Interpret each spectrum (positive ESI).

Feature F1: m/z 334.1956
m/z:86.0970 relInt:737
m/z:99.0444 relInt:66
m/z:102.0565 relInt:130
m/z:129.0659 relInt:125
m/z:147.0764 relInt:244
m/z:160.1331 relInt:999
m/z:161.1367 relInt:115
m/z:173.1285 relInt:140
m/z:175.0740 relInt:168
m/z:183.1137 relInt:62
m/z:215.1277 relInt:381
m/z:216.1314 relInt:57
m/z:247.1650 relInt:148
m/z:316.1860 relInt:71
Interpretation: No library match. No confident formula. By mass alone: 173.1285 C8H17N2O2+, 160.1331 C8H18NO2+, 147.0764 C5H11N2O3+, 129.0659 C5H9N2O2+, 99.0444 C5H7O2+, 86.0970 C5H12N+. Often a marker: 86.0970 (leucine or isoleucine immonium); isomers are possible. RT = 2.2 min

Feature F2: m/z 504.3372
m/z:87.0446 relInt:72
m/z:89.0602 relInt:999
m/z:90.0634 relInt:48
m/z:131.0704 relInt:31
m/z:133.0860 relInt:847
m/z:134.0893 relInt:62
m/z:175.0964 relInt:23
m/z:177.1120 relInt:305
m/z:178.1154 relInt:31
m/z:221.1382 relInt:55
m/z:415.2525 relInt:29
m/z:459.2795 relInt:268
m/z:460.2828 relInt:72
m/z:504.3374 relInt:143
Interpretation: [M+NH4]+ of C22H46O11; best candidate, uncertain: CCOCCOCCOCCOCCOCCOCCOCCOCCOCCOCCO. Estimated probability 0.64. RT = 2.3 min.
Peak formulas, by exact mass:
- 87.0446 C4H7O2+
- 89.0602 C4H9O2+
- 133.0860 C6H13O3+
- 177.1120 C8H17O4+
- 221.1382 C10H21O5+
- 459.2795 C20H43O11+ loss of C2H7N
- 504.3374 C22H50NO11+ (precursor)
Ranked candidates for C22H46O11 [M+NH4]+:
- CCOCCOCCOCCOCCOCCOCCOCCOCCOCCOCCO 0.64
- OCCOCCOCCOCCOCCCCOCCOCCOCCOCCOCCO 0.03
- none of these 0.33

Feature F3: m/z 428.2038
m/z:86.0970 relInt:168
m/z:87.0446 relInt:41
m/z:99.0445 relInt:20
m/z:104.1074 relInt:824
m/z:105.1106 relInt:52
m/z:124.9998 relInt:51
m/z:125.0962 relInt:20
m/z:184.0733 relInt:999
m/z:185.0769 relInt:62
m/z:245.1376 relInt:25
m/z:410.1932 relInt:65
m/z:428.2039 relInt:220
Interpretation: Likely the lipid LPC 9:1;O2 (C17H34NO9P, [M+H]+). Estimated probability 0.77. RT = 2.3 min.
Peak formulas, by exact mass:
- 86.0970 C5H12N+
- 87.0446 C4H7O2+
- 104.1074 C5H14NO+
- 124.9998 C2H6O4P+
- 184.0733 C5H15NO4P+
- 410.1932 C17H33NO8P+ loss of H2O
- 428.2039 C17H35NO9P+ (precursor)

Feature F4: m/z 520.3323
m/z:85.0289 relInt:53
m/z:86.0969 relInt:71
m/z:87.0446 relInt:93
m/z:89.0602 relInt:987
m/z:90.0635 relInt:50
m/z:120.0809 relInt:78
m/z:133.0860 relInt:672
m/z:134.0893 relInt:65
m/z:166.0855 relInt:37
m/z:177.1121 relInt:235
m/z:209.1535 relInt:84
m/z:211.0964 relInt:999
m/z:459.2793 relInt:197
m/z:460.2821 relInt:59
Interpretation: Likely undecaethylene glycol, OCCOCCOCCOCCOCCOCCOCCOCCOCCOCCOCCO (C22H46O12, [M+NH4]+). Estimated probability 0.84. RT = 2.3 min.
Peak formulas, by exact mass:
- 85.0289 C4H5O2+
- 87.0446 C4H7O2+
- 89.0602 C4H9O2+ (piece *CCOCCO)
- 133.0860 C6H13O3+ (piece *CCOCCOCCO)
- 177.1121 C8H17O4+ (piece *CCOCCOCCOCCO)
- 209.1535 C13H21O2+
- 211.0964 C11H15O4+
- 459.2793 C20H43O11+ (piece *OCCOCCOCCOCCOCCOCCOCCOCCOCCOCCO)
Ranked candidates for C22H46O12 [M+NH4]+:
- undecaethylene glycol, OCCOCCOCCOCCOCCOCCOCCOCCOCCOCCOCCO 0.84
- none of these 0.16

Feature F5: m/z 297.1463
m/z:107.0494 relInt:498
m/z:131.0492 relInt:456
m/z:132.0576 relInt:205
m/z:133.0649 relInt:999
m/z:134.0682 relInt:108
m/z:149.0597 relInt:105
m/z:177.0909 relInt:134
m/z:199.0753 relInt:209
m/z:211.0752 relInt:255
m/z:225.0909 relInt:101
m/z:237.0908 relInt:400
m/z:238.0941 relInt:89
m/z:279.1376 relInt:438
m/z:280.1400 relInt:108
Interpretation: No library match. Ranked ion formulas (unconfirmed): C17H22NaO3+ (74% of fragment height); C14H22ClN4O+ (86% of fragment height). By mass alone: 107.0494 C7H7O+. RT = 2.3 min

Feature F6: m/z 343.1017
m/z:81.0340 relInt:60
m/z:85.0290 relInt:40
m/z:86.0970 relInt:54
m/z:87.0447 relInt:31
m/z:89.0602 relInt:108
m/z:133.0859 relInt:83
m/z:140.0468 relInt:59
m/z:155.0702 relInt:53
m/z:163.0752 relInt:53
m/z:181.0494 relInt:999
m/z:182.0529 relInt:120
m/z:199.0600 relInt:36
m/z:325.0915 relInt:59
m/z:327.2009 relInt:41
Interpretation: Tentatively COc1cc(C(=O)OCC2OC(O)C(O)C(O)C2O)cc(OC)c1O or a related isomer (C15H20O10, [M+H-H2O]+). Estimated probability 0.51. RT = 2.3 min.
Peak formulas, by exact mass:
- 81.0340 C5H5O+
- 89.0602 C4H9O2+
- 133.0859 C6H13O3+
- 155.0702 C8H11O3+
- 163.0752 C10H11O2+
- 181.0494 C9H9O4+
- 325.0915 C15H17O8+ loss of H2O
Ranked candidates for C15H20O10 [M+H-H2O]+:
- COc1cc(C(=O)OCC2OC(O)C(O)C(O)C2O)cc(OC)c1O 0.38
- Benzoic acid + 1O, 2MeO, O-Hex, COc1cc(C(=O)OC2OC(CO)C(O)C(O)C2O)cc(OC)c1O 0.09
- none of these 0.53

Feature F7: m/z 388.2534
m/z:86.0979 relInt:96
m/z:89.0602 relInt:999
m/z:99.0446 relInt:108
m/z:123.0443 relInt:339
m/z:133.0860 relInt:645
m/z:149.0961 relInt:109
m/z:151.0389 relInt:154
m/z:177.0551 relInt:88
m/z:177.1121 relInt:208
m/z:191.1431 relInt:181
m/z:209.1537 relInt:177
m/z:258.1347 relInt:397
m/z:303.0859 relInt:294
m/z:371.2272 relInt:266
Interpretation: [M+NH4]+ of C16H34O9; best candidate, uncertain: Octaethylene glycol, OCCOCCOCCOCCOCCOCCOCCOCCO. Estimated probability 0.61. RT = 2.3 min.
Peak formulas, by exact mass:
- 89.0602 C4H9O2+
- 99.0446 C5H7O2+
- 123.0443 C7H7O2+
- 133.0860 C6H13O3+
- 149.0961 C10H13O+
- 151.0389 C8H7O3+
- 177.0551 C10H9O3+
- 177.1121 C8H17O4+
- 191.1431 C13H19O+
- 209.1537 C13H21O2+
- 371.2272 C16H35O9+ loss of NH3
Ranked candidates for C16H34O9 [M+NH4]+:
- Octaethylene glycol, OCCOCCOCCOCCOCCOCCOCCOCCO 0.61
- none of these 0.39

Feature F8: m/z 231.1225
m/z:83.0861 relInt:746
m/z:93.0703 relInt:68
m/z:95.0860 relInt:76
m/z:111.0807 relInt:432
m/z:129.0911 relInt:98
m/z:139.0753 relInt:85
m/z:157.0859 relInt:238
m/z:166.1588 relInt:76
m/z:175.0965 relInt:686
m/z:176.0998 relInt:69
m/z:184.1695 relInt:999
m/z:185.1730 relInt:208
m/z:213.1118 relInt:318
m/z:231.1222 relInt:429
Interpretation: Ion C11H19O5+, likely [M+H]+ of C11H18O5; structure open. Estimated probability 0.81. RT = 2.3 min.
Peak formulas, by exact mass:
- 83.0861 C6H11+
- 93.0703 C7H9+
- 95.0860 C7H11+
- 111.0807 C7H11O+
- 129.0911 C7H13O2+
- 139.0753 C8H11O2+ loss of C3H8O3
- 157.0859 C8H13O3+ loss of C3H6O2
- 175.0965 C8H15O4+ loss of C3H4O
- 213.1118 C11H17O4+ loss of H2O
- 231.1222 C11H19O5+ (precursor)
Ranked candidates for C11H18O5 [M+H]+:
- 8-(oxiran-2-ylmethoxy)-8-oxooctanoic acid, O=C(O)CCCCCCC(=O)OCC1CO1 0.23
- none of these 0.77

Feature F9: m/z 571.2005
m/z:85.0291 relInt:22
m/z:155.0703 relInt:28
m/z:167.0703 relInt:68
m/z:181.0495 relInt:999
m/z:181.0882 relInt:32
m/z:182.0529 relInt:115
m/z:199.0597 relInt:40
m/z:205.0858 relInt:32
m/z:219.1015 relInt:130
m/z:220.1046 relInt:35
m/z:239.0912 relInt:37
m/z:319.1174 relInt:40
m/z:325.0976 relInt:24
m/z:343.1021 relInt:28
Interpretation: Ion C26H35O14+, likely [M+H]+ of C26H34O14; structure open. Estimated probability 0.88. RT = 2.3 min.
Peak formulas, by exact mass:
- 167.0703 C9H11O3+
- 181.0495 C9H9O4+
- 219.1015 C13H15O3+
- 319.1174 C17H19O6+

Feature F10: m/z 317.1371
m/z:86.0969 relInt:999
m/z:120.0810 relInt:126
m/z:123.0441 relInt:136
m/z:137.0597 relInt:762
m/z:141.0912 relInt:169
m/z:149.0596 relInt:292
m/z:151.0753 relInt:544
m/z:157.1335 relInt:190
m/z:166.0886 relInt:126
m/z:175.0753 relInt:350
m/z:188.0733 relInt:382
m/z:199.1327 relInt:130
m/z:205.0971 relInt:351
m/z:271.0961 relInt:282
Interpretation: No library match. Ranked ion formulas (unconfirmed): C12H22N4O4P+ (83% of fragment height). Neutral losses: C2H6O to 271.0961. By mass alone: 157.1335 C8H17N2O+, 141.0912 C8H13O2+, 123.0441 C7H7O2+, 120.0810 C8H10N+, 86.0969 C5H12N+. Often a marker: 86.0969 (leucine or isoleucine immonium); isomers are possible. RT = 2.3 min

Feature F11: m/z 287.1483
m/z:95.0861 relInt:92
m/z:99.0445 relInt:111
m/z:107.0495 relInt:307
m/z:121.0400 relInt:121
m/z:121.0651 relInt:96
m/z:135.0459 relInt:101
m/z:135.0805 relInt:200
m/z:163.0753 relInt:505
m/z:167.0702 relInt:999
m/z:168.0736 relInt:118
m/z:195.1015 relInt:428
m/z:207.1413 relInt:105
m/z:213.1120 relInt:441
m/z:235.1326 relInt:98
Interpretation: Ion C14H23O6+, likely [M+H]+ of C14H22O6; structure open. Estimated probability 0.84. RT = 2.3 min.
Peak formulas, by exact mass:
- 95.0861 C7H11+
- 99.0445 C5H7O2+
- 107.0495 C7H7O+
- 121.0651 C8H9O+
- 135.0805 C9H11O+
- 167.0702 C9H11O3+
- 195.1015 C11H15O3+ loss of C3H8O3
- 213.1120 C11H17O4+ loss of C3H6O2
Ranked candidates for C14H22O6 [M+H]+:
- COc1cc(CCCO)cc(OC)c1OC(CO)CO 0.13
- none of these 0.87

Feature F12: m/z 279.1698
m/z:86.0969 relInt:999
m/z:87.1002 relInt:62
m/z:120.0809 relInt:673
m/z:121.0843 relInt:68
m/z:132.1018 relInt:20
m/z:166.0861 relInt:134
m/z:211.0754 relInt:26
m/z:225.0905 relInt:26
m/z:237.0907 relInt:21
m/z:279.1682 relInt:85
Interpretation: Tentatively H-Leu-Phe-OH, CC(C)CC(N)C(=O)NC(Cc1ccccc1)C(=O)O or a related isomer (C15H22N2O3, [M+H]+). Estimated probability 0.52. RT = 2.3 min.
Peak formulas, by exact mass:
- 86.0969 C5H12N+
- 120.0809 C8H10N+
- 166.0861 C9H12NO2+
- 279.1682 C15H23N2O3+ (precursor)
Ranked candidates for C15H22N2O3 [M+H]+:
- H-Leu-Phe-OH, CC(C)CC(N)C(=O)NC(Cc1ccccc1)C(=O)O 0.52
- H-Ile-Phe, CCC(C)C(N)C(=O)NC(Cc1ccccc1)C(=O)O 0.06
- none of these 0.42

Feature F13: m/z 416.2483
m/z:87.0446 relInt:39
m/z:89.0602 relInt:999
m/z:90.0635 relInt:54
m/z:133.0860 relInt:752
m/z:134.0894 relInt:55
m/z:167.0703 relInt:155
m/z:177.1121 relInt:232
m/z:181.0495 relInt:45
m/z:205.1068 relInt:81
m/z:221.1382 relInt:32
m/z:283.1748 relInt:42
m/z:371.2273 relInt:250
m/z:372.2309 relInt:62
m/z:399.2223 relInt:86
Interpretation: Ion C17H38NO10+, likely [M+NH4]+ of C17H34O10; structure open. Estimated probability 0.78. RT = 2.3 min.
Peak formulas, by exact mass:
- 89.0602 C4H9O2+
- 133.0860 C6H13O3+
- 167.0703 C9H11O3+
- 177.1121 C8H17O4+
- 181.0495 C9H9O4+
- 205.1068 C9H17O5+
- 283.1748 C12H27O7+
- 371.2273 C16H35O9+ loss of CH3NO
- 399.2223 C17H35O10+ loss of NH3
Ranked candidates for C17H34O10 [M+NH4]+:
- O=C(O)CCOCCOCCOCCOCCOCCOCCOCCO 0.17
- O=COCCOCCOCCOCCOCCOCCOCCOCCO (in silico) 0.08
- none of these 0.75

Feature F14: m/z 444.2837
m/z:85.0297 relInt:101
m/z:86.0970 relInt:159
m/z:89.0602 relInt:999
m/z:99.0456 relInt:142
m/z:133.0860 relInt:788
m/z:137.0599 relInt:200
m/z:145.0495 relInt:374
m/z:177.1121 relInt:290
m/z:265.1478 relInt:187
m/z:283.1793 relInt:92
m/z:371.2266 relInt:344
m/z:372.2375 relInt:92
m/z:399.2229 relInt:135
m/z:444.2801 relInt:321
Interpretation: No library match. No confident formula. By mass alone: 133.0860 C6H13O3+, 89.0602 C4H9O2+, 86.0970 C5H12N+. Often a marker: 133.0860 (polyethylene glycol unit), 89.0602 (polyethylene glycol unit), 86.0970 (leucine or isoleucine immonium); isomers are possible. RT = 2.3 min

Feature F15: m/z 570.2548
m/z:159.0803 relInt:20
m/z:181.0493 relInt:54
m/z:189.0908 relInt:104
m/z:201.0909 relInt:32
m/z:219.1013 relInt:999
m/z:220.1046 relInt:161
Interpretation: Tentatively 5'-Methoxyisolariciresinol 3alpha-O-beta-glucopyranoside, COc1cc2c(cc1O)C(c1cc(OC)c(O)c(OC)c1)C(COC1OC(CO)C(O)C(O)C1O)C(CO)C2 or a related isomer (C27H36O12, [M+NH4]+). Estimated probability 0.53. RT = 2.4 min.
Peak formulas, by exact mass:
- 181.0493 C9H9O4+
- 189.0908 C12H13O2+
- 219.1013 C13H15O3+
Ranked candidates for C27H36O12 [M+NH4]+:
- 5'-Methoxyisolariciresinol 3alpha-O-beta-glucopyranoside, COc1cc2c(cc1O)C(c1cc(OC)c(O)c(OC)c1)C(COC1OC(CO)C(O)C(O)C1O)C(CO)C2 0.18
- Lyoniside, COc1cc(C2c3c(cc(OC)c(O)c3OC)CC(CO)C2COC2OCC(O)C(O)C2O)cc(OC)c1O 0.13
- none of these 0.69

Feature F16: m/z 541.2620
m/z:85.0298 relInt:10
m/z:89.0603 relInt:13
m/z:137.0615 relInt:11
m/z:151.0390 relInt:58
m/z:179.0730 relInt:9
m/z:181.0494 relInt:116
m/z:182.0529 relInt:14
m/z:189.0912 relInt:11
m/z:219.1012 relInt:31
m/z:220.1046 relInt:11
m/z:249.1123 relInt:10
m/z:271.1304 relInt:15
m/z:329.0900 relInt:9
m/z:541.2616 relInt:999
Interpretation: Likely undecaethylene glycol, OCCOCCOCCOCCOCCOCCOCCOCCOCCOCCOCCO (C22H46O12, [M+K]+). This ion alone may not settle the call. Estimated probability 0.85. RT = 2.4 min.
Peak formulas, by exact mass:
- 89.0603 C4H9O2+ (piece *CCOCCO)
- 151.0390 C8H7O3+
- 181.0494 C9H9O4+
- 189.0912 C12H13O2+
- 219.1012 C13H15O3+
- 249.1123 C14H17O4+
- 271.1304 C12H24KO4+
- 541.2616 C22H46KO12+ (precursor)

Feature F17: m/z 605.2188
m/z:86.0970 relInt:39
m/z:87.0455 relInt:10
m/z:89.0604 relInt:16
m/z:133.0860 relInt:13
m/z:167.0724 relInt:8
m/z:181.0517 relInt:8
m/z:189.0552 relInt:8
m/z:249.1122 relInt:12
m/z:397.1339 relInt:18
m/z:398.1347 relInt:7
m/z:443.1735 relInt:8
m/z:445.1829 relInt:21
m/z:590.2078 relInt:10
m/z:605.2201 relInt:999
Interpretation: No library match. No confident formula. By mass alone: 133.0860 C6H13O3+, 89.0604 C4H9O2+, 86.0970 C5H12N+. Often a marker: 133.0860 (polyethylene glycol unit), 89.0604 (polyethylene glycol unit), 86.0970 (leucine or isoleucine immonium); isomers are possible. RT = 2.4 min

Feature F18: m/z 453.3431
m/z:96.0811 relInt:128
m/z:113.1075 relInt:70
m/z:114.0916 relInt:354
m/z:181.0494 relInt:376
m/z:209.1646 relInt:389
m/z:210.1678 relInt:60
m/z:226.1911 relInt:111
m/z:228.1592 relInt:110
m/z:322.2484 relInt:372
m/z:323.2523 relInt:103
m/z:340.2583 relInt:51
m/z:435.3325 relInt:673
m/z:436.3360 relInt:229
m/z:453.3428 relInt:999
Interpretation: Tentative composition C24H45N4O4+. Estimated probability 0.78. RT = 2.4 min.
Peak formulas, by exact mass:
- 96.0811 C6H10N+
- 113.1075 C6H13N2+
- 114.0916 C6H12NO+
- 181.0494 C9H9O4+
- 209.1646 C12H21N2O+
- 226.1911 C12H24N3O+
- 228.1592 C12H22NO3+
- 322.2484 C18H32N3O2+
- 340.2583 C18H34N3O3+
- 435.3325 C24H43N4O3+ loss of H2O
- 453.3428 C24H45N4O4+ (precursor)

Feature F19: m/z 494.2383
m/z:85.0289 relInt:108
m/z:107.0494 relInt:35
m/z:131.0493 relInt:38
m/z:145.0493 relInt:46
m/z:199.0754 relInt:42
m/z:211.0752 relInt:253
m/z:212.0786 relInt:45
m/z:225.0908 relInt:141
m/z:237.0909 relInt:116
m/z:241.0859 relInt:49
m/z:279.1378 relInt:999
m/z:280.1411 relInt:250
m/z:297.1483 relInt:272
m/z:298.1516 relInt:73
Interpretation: Ion C25H36NO9+, likely [M+NH4]+ of C25H32O9; structure open. RT = 2.4 min

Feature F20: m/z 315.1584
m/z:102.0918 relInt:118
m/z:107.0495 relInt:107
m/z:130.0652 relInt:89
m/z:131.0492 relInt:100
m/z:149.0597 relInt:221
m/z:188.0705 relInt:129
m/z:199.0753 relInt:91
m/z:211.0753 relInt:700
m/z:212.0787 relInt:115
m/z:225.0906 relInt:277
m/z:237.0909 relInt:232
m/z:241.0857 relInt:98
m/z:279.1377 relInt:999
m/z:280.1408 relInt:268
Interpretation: Ion C19H23O4+, likely [M+H]+ of C19H22O4; structure open. Estimated probability 0.83. RT = 2.4 min.
Peak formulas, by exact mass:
- 107.0495 C7H7O+
- 131.0492 C9H7O+
- 149.0597 C9H9O2+
- 199.0753 C13H11O2+
- 211.0753 C14H11O2+
- 225.0906 C15H13O2+ loss of C4H10O2
- 237.0909 C16H13O2+ loss of C3H10O2
- 241.0857 C15H13O3+ loss of C4H10O
- 279.1377 C19H19O2+ loss of 2 H2O
Ranked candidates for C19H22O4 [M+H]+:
- Oc1ccc2cc1Oc1ccc(cc1)CCC(O)CC(O)CC2 0.11
- none of these 0.89

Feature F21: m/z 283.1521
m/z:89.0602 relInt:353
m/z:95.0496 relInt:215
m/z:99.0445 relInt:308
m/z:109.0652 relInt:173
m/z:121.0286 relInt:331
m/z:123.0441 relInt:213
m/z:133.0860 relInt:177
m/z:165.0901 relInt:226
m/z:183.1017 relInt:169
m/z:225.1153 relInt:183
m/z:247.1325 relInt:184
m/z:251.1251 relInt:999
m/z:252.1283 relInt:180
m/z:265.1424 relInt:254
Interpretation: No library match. No confident formula. Neutral losses: H2O to 265.1424, CH4O to 251.1251. By mass alone: 133.0860 C6H13O3+, 123.0441 C7H7O2+, 99.0445 C5H7O2+, 89.0602 C4H9O2+. Often a marker: 133.0860 (polyethylene glycol unit), 89.0602 (polyethylene glycol unit); isomers are possible. RT = 2.4 min

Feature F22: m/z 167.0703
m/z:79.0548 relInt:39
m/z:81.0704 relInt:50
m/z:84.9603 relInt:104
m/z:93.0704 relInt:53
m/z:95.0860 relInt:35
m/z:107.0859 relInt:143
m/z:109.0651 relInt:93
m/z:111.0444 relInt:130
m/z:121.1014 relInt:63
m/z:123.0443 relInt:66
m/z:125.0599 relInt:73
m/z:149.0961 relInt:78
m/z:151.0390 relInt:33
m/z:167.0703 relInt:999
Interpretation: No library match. No confident formula. Neutral losses: C2H2O to 125.0599, C2H2O3 to 93.0704, C3H2O3 to 81.0704. By mass alone: 125.0599 C7H9O2+, 123.0443 C7H7O2+, 111.0444 C6H7O2+, 109.0651 C7H9O+, 107.0859 C8H11+, 95.0860 C7H11+, 93.0704 C7H9+, 81.0704 C6H9+, 79.0548 C6H7+. RT = 2.4 min

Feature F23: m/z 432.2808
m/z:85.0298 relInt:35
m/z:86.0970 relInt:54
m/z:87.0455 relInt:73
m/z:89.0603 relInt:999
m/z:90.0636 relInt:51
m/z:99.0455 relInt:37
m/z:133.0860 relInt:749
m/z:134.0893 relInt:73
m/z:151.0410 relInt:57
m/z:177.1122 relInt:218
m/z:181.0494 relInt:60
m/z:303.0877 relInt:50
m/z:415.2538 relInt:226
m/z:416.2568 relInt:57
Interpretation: Likely Nonaethylene glycol, OCCOCCOCCOCCOCCOCCOCCOCCOCCO (C18H38O10, [M+NH4]+). Estimated probability 0.85. RT = 2.4 min.
Peak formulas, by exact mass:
- 89.0603 C4H9O2+ (piece *CCOCCO)
- 133.0860 C6H13O3+ (piece *CCOCCOCCO)
- 177.1122 C8H17O4+ (piece *CCOCCOCCOCCO)
- 181.0494 C9H9O4+
- 415.2538 C18H39O10+ loss of NH3
Ranked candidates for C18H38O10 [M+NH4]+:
- Nonaethylene glycol, OCCOCCOCCOCCOCCOCCOCCOCCOCCO 0.85
- none of these 0.15

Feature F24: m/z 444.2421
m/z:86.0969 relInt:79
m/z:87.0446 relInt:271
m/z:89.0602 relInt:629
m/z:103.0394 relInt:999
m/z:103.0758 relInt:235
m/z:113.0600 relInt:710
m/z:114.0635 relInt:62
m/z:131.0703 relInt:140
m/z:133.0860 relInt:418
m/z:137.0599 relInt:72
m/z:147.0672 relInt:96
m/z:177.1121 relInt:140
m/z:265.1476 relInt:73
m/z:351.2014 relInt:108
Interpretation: Tentative composition C18H38NO11+. Estimated probability 0.63. RT = 2.4 min.
Peak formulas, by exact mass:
- 87.0446 C4H7O2+
- 89.0602 C4H9O2+
- 103.0394 C4H7O3+
- 103.0758 C5H11O2+
- 113.0600 C6H9O2+
- 131.0703 C6H11O3+
- 133.0860 C6H13O3+
- 137.0599 C8H9O2+
- 177.1121 C8H17O4+
- 351.2014 C16H31O8+ loss of C2H7NO3

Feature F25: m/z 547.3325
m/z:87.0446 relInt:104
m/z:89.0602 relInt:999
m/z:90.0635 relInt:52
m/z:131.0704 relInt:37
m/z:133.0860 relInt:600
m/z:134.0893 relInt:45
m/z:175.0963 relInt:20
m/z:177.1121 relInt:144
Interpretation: Likely dodecaethylene glycol, OCCOCCOCCOCCOCCOCCOCCOCCOCCOCCOCCOCCO (C24H50O13, [M+H]+). Estimated probability 0.84. RT = 2.4 min.
Peak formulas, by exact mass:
- 87.0446 C4H7O2+
- 89.0602 C4H9O2+ (piece *CCOCCO)
- 133.0860 C6H13O3+ (piece *CCOCCOCCO)
- 177.1121 C8H17O4+ (piece *CCOCCOCCOCCO)
Ranked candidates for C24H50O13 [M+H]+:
- dodecaethylene glycol, OCCOCCOCCOCCOCCOCCOCCOCCOCCOCCOCCOCCO 0.84
- none of these 0.16

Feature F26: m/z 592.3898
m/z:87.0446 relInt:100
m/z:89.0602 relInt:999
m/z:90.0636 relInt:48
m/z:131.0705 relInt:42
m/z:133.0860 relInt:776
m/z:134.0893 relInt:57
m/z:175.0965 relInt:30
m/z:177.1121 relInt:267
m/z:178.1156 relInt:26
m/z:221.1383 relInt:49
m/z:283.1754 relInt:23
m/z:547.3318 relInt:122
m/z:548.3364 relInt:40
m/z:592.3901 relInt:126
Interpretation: Ion C26H58NO13+, likely [M+NH4]+ of C26H54O13; structure open. Estimated probability 0.77. RT = 2.4 min.
Peak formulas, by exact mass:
- 87.0446 C4H7O2+
- 89.0602 C4H9O2+
- 131.0705 C6H11O3+
- 133.0860 C6H13O3+
- 177.1121 C8H17O4+
- 221.1383 C10H21O5+
- 547.3318 C24H51O13+ loss of C2H7N
- 592.3901 C26H58NO13+ (precursor)
Ranked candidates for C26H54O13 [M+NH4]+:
- CCOCCOCCOCCOCCOCCOCCOCCOCCOCCOCCOCCOCCO 0.43
- OCCOCCOCCOCCOCCOCCCCOCCOCCOCCOCCOCCOCCO 0.05
- none of these 0.52

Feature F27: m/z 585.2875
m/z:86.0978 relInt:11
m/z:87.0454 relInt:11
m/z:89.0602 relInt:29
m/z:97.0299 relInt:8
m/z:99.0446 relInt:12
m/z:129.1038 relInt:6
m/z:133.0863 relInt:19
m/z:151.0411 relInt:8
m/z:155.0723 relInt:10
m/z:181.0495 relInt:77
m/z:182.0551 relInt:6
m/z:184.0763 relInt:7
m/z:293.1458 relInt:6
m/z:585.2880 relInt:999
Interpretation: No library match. No confident formula. By mass alone: 133.0863 C6H13O3+, 99.0446 C5H7O2+, 89.0602 C4H9O2+. Often a marker: 133.0863 (polyethylene glycol unit), 89.0602 (polyethylene glycol unit); isomers are possible. RT = 2.4 min

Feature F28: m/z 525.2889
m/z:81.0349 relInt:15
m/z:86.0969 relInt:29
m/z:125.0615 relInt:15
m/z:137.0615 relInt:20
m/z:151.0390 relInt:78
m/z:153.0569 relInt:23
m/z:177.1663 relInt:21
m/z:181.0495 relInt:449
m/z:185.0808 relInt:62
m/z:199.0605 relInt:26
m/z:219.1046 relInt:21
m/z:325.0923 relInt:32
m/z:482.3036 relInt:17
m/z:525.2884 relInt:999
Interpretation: Likely undecaethylene glycol, OCCOCCOCCOCCOCCOCCOCCOCCOCCOCCOCCO (C22H46O12, [M+Na]+). This ion alone may not settle the call. Estimated probability 0.78. RT = 2.4 min.
Peak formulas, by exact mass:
- 151.0390 C8H7O3+
- 181.0495 C9H9O4+
- 185.0808 C9H13O4+
- 199.0605 C9H11O5+
- 525.2884 C22H46NaO12+ (precursor)

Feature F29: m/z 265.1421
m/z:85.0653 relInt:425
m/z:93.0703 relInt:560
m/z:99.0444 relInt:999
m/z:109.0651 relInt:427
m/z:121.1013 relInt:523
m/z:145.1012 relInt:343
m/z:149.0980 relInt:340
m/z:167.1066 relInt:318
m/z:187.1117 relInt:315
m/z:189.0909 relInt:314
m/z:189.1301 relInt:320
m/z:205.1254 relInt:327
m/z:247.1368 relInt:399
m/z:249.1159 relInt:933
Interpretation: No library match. No confident formula. By mass alone: 145.1012 C11H13+, 121.1013 C9H13+, 109.0651 C7H9O+, 99.0444 C5H7O2+, 93.0703 C7H9+, 85.0653 C5H9O+. RT = 2.4 min

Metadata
Listed for the study as a whole: Homo sapiens, environmental samples
Instrument: Orbitrap (Q-Exactive)
Study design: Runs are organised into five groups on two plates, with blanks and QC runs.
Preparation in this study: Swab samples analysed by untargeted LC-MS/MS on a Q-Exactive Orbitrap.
Sample metadata: material: swab
Repository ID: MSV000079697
